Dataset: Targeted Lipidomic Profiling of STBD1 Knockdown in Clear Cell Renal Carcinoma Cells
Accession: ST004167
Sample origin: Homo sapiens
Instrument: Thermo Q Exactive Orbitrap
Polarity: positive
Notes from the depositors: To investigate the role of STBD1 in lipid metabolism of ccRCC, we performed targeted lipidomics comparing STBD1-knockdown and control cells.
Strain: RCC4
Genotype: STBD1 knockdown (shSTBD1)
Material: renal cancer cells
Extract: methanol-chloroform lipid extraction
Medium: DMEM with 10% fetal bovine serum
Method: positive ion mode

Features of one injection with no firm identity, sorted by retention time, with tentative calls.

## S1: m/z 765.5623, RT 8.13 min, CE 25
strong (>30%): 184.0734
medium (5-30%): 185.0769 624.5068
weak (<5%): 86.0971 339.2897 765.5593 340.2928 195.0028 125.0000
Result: Likely the lipid LPC 36:6 (C44H78NO7P, [M+H]+). What was isolated is the M+1 isotope of that ion. (p = 0.90) The spectrum may be mixed.

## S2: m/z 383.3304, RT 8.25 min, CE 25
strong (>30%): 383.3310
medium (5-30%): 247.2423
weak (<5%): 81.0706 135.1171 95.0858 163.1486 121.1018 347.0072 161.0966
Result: [M+H]+ of C27H42O, probably Cholest-4,6-Dien-3-One, CC(C)CCCC(C)C1CCC2C3C=CC4=CC(=O)CCC4(C)C3CCC12C. (p = 0.76).
Possible structures for C27H42O [M+H]+ (probability): Cholest-4,6-Dien-3-One, CC(C)CCCC(C)C1CCC2C3C=CC4=CC(=O)CCC4(C)C3CCC12C (0.76); 3,5-cholestadien-7-one, CC(C)CCCC(C)C1CCC2C3C(=O)C=C4C=CCCC4(C)C3CCC12C (0.03); none of these (0.21)

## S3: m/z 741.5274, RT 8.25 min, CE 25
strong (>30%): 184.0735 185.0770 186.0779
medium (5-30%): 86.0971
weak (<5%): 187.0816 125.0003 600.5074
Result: Best ion formula, uncertain: C41H75NO8P+. The spectrum may be mixed.

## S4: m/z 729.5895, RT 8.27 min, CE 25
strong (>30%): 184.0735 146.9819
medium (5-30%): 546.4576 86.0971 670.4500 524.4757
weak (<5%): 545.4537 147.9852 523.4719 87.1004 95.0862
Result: Lipid SM 36:2;O2 (C41H81N2O6P, [M+H]+); chains and positions are not fixed. This scan alone may not settle the call. (p = 0.92) The spectrum may be mixed.

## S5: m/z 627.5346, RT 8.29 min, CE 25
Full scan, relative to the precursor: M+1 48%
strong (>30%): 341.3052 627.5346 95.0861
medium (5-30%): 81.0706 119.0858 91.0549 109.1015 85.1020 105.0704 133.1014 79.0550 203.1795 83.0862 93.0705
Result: Ion formula C41H71O4+; adduct and structure open. (p = 0.96)

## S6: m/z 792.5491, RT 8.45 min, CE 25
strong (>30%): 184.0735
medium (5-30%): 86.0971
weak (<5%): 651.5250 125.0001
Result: Best ion formula, uncertain: C43H80NNaO8P+. This ion alone may not settle the call. (p = 0.76) The spectrum may be mixed.

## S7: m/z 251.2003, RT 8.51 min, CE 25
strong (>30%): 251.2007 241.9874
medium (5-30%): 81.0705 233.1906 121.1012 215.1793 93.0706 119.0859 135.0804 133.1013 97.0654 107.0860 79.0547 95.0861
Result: Losses from the precursor: H2O to 233.1906, 2 H2O to 215.1793. Ion formula C16H27O2+; adduct and structure open. (p = 0.91)

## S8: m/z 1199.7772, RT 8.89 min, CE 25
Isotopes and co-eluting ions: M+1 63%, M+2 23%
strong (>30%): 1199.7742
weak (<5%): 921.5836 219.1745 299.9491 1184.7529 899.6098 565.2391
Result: Best ion formula, uncertain: C73H108NaO12+.

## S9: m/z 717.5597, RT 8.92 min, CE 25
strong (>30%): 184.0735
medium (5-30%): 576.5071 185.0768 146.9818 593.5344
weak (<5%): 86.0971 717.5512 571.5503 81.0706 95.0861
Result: Likely the lipid PC O-32:2 (C40H78NO7P, [M+H]+). What was isolated is the M+1 isotope of that ion. (p = 0.80) The spectrum may be mixed.

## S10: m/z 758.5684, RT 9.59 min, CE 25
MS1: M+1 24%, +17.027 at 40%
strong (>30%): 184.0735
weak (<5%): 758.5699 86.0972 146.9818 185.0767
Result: Tentatively the lipid PC 34:2 (C42H80NO8P, [M+H]+). (p = 0.54)

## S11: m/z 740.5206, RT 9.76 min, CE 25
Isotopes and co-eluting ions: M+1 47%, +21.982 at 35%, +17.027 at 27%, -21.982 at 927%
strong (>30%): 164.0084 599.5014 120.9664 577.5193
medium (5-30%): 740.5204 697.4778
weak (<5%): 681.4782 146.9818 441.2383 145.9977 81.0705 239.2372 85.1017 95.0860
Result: Ion C39H76NNaO8P+, likely [M+Na]+ of C39H76NO8P; structure open. Likely class: Glycerophospholipids. (p = 0.87)

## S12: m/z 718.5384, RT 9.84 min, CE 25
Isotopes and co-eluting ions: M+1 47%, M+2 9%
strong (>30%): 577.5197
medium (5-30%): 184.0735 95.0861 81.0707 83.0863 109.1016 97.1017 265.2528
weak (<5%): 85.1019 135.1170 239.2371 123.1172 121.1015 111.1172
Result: Ion formula C39H77NO8P+; adduct and structure open.

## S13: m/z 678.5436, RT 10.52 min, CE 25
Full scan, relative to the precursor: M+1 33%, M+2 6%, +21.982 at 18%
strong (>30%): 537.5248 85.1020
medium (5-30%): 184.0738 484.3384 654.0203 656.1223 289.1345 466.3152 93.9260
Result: Ion formula C37H77NO7P+; adduct and structure open.

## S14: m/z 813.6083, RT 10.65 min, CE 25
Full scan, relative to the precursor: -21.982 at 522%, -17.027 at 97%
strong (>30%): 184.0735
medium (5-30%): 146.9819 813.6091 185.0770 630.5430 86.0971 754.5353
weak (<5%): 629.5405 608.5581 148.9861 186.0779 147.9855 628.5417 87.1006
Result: Best ion formula, uncertain: C45H86N2O8P+.

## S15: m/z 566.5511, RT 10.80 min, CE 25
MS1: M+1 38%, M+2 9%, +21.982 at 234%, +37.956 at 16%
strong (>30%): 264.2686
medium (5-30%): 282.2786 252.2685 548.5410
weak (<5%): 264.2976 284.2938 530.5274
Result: Best ion formula, uncertain: C36H72NO3+. This ion alone may not settle the call.
